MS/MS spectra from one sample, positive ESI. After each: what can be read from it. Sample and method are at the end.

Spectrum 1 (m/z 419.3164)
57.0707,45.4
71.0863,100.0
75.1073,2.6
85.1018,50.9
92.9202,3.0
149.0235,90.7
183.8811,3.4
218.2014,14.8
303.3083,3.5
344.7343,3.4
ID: Ranked ion formulas (unconfirmed): C26H43O4+ (score 0.86, explains 58%). If right, neutral C26H42O4, [M+H]+. Under C26H43O4+: fragment formulas: 149.0235 C8H5O3+, 85.1018 C6H13+, 71.0863 C5H11+, 57.0707 C4H9+. RT 227 s.

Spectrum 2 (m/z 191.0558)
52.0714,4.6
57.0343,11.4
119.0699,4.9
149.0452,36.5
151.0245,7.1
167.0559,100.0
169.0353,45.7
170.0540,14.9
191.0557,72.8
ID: Reads as siloxane background ion. (p = 0.95). RT 11 s.

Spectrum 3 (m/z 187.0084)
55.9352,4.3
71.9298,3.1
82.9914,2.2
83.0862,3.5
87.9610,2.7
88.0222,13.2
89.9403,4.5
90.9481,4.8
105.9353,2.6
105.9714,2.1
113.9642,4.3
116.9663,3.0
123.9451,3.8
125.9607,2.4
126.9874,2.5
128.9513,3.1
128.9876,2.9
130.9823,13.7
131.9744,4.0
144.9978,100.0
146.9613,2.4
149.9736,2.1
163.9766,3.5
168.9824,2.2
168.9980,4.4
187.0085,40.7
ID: Reads as inorganic or metal-containing ion. (p = 0.80). RT 71 s.

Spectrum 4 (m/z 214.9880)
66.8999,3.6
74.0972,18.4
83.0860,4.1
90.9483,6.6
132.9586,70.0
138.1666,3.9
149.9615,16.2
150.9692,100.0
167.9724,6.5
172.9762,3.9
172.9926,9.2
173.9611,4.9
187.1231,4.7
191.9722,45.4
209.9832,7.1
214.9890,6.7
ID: Reads as inorganic or metal-containing ion. (p = 0.80). RT 93 s.

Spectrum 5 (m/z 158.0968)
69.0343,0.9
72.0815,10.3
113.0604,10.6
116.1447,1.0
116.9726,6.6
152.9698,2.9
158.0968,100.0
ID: Unassigned. RT 240 s.

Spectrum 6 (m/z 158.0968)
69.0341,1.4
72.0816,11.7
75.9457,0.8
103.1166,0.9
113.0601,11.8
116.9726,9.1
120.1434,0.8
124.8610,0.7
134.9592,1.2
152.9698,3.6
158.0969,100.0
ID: No confident match or formula. RT 315 s.

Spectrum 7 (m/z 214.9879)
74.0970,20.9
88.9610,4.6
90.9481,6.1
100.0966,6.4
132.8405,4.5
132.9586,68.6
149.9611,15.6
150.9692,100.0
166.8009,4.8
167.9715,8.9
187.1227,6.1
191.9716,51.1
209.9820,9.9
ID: Reads as inorganic or metal-containing ion. (p = 0.80). RT 40 s.

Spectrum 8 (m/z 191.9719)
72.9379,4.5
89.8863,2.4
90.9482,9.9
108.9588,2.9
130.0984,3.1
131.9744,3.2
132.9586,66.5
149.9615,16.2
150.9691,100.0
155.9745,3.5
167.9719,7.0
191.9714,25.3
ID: Reads as inorganic or metal-containing ion. (p = 0.80). RT 75 s.

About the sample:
Instrument: Q Exactive HF
Sample: run type: blank
Project: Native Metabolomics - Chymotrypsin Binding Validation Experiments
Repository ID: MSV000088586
